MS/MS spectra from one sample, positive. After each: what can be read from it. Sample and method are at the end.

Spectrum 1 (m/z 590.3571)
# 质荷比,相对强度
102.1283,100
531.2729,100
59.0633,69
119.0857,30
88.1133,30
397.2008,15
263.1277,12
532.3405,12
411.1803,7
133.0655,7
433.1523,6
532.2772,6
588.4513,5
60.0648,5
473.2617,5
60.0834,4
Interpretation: Fragments with one fitting formula: 119.0857 C9H11+, 102.1283 C6H16N+. Formula: undetermined. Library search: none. Retention time: 2.0 min.

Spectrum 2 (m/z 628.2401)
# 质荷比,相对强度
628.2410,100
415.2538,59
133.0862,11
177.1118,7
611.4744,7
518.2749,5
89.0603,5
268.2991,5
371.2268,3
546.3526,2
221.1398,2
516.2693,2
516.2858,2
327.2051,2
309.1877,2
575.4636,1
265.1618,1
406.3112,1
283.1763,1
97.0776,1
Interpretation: Fragments with one fitting formula: 133.0862 C6H13O3+, 89.0603 C4H9O2+. Commonly read as 133.0862 (polyethylene glycol unit), though other structures fit. Tentative formulas, best first: C33H42NO7S2+ 0.35. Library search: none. Retention time: 2.2 min.

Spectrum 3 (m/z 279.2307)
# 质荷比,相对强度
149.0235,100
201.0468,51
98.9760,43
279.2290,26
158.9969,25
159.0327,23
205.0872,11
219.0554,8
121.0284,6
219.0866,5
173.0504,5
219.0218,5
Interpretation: Ion formula probably C18H31O2+. May be an in-source fragment. Some main peaks are unassigned, so the spectrum may be mixed. Retention time: 2.2 min.

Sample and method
Species: Homo sapiens
Study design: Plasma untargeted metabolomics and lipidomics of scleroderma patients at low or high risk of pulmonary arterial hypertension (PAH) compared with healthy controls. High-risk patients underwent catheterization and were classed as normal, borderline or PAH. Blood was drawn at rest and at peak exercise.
Treatment: rest
Method: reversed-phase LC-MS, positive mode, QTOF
Clinical group: healthy control
Material: plasma
Data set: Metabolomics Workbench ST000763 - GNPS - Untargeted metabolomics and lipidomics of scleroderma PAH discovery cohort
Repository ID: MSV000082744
